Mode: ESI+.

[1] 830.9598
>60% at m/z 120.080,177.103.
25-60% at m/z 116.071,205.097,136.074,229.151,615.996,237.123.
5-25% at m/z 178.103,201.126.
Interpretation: By mass alone: 120.080 C8H10N+, 116.071 C5H10NO2+. Often a marker: 120.080 (phenylalanine immonium); isomers are possible. Observed at 404 s.

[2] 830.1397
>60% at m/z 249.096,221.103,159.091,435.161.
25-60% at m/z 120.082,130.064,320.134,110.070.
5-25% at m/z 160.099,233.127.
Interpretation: By mass alone: 159.091 C10H11N2+, 130.064 C9H8N+, 110.070 C5H8N3+. Often a marker: 159.091 (tryptophan immonium), 130.064 (indole methylene), 110.070 (histidine immonium); isomers are possible. Observed at 336 s.

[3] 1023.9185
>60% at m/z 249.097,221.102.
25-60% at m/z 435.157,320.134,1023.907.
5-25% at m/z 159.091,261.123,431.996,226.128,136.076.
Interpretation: By mass alone: 159.091 C10H11N2+, 136.076 C8H10NO+. Often a marker: 159.091 (tryptophan immonium), 136.076 (tyrosine immonium); isomers are possible. Observed at 342 s.

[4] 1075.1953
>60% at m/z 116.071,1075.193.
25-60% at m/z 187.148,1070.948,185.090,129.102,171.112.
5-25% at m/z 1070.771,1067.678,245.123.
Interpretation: By mass alone: 116.071 C5H10NO2+. Observed at 376 s.

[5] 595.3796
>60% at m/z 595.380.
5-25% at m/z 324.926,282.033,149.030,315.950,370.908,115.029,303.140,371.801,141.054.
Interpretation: Ion formula probably C31H56NaO9+. Another ion of the same compound would help confirm this. Observed at 573 s.

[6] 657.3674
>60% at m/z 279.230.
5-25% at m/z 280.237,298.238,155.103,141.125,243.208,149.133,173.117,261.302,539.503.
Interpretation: By mass alone: 149.133 C11H17+. Observed at 346 s.

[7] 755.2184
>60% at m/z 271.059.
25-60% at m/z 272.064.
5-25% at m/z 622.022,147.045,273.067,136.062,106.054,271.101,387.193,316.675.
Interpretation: Ion formula probably C37H39O17+. Confidence 0.77. Observed at 325 s.
Peaks:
  387.193 C26H27O3+
  271.101 C9H19O9+
  271.059 C15H11O5+

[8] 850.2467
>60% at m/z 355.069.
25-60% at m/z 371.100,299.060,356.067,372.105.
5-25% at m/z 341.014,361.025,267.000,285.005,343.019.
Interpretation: Reads as siloxane background ion. Confidence 0.95. Observed at 831 s.

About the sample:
Organism or sample type: Solanum tuberosum
Mass spectrometer: maXis Impact
Run details: treatment: raw (unprocessed); material: potato tuber; flesh color: Red; method: C18 reversed-phase, positive polarity, maXis Impact; strain: Mountain Rose
Data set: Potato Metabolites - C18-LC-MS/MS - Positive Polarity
